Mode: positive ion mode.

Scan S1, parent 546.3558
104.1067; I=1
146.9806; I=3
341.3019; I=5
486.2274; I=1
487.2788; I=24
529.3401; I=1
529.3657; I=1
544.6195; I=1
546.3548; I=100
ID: Likely the lipid LPC 18:0 (C26H54NO7P, [M+Na]+). RT 2.3 min.
Peaks:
m/z 146.9806 C2H5NaO4P+
m/z 487.2788 C23H45NaO7P+ (C3H9N lost)
m/z 546.3548 C26H54NNaO7P+ (precursor)

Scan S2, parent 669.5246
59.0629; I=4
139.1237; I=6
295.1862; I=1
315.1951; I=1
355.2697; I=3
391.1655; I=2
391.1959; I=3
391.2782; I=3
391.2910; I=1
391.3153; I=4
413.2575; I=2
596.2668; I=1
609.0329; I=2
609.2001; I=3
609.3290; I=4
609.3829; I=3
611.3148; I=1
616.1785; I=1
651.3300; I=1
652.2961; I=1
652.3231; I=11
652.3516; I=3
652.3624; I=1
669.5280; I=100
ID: Best ion formula, uncertain: C34H73N2O10+. Another ion of the same compound would help confirm this. RT 2.4 min.

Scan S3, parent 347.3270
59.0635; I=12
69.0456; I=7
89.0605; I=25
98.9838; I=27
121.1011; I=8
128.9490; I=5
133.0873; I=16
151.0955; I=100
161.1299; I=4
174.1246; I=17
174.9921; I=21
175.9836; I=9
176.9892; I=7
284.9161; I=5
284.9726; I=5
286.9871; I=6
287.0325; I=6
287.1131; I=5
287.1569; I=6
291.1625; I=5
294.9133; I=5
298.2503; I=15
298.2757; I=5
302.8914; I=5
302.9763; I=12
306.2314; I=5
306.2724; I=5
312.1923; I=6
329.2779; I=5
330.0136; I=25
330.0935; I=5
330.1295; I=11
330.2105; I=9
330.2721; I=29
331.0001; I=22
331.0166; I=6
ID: Small ions: 121.1011 C9H13+, 89.0605 C4H9O2+. Often a marker: 89.0605 (polyethylene glycol unit); isomers are possible. RT 2.8 min.

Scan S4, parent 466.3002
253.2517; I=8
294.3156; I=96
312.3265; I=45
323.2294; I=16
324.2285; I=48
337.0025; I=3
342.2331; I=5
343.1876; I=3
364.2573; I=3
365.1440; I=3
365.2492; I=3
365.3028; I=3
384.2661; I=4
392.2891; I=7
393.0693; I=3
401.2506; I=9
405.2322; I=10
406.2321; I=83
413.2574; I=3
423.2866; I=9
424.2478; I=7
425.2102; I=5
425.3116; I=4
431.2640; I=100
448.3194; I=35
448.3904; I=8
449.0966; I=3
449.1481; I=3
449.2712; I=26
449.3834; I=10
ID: Neutral losses: NH3 to 449.2712, H2O + NH3 to 431.2640. RT 3.3 min.

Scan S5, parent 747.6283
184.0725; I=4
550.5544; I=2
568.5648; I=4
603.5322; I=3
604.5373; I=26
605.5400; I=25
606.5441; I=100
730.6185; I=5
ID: Best ion formula, uncertain: C42H86N2O6P+. The selected precursor is its M+2 isotope peak. RT 7.0 min.

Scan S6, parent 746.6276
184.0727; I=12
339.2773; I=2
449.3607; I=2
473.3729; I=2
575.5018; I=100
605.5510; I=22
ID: Ranked ion formulas (unconfirmed): C46H84NO6+, score 0.52. If C46H84NO6+: fragments: 605.5510 C39H73O4+, 575.5018 C37H67O4+. RT 9.0 min.

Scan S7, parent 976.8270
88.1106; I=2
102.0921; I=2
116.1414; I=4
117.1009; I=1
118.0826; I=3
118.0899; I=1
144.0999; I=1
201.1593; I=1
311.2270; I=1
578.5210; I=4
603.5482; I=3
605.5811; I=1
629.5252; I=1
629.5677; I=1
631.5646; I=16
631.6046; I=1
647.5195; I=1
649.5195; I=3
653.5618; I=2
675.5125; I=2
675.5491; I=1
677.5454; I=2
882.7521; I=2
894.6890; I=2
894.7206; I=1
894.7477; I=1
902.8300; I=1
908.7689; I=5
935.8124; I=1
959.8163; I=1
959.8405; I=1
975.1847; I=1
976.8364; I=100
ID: Best ion formula, uncertain: C63H110NO6+. A better scan would help confirm this. RT 10.6 min.
Peaks:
m/z 603.5482 C43H71O+
m/z 631.5646 C41H75O4+
m/z 647.5195 C40H71O6+
m/z 649.5195 C43H69O4+
m/z 677.5454 C45H73O4+
m/z 882.7521 C56H100NO6+ (C7H10 lost)
m/z 894.7477 C57H100NO6+ (C6H10 lost)
m/z 902.8300 C61H108NO3+ (C2H2O3 lost)
m/z 908.7689 C58H102NO6+ (C5H8 lost)
m/z 976.8364 C63H110NO6+ (precursor)

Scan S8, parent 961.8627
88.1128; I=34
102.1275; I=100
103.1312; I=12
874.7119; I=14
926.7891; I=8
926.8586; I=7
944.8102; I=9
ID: Small ions: 102.1275 C6H16N+, 88.1128 C5H14N+. RT 10.7 min.

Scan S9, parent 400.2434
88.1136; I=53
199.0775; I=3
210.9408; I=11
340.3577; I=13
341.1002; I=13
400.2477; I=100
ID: Best ion formula, uncertain: C22H35NNaO4+. Another ion of the same compound would help confirm this. RT 11.2 min.

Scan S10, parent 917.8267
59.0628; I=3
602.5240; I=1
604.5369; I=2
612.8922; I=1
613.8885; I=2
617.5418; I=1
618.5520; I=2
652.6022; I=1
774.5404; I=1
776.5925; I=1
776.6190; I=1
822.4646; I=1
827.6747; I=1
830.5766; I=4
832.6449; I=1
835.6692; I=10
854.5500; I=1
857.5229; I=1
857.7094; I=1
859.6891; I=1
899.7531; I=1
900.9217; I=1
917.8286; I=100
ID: Best ion formula, uncertain: C57H109N2O6+. Another ion of the same compound would help confirm this. RT 12.3 min.

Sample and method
Source: Mus musculus
Strain: C57BL/6
Material: sciatic nerve
Treatment: high-fat diet plus streptozotocin
Time: 16 weeks of age
Dataset: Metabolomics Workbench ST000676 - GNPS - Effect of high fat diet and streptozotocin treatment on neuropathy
Keywords: Metabolomics Workbench, ST000676, MS analysis
Repository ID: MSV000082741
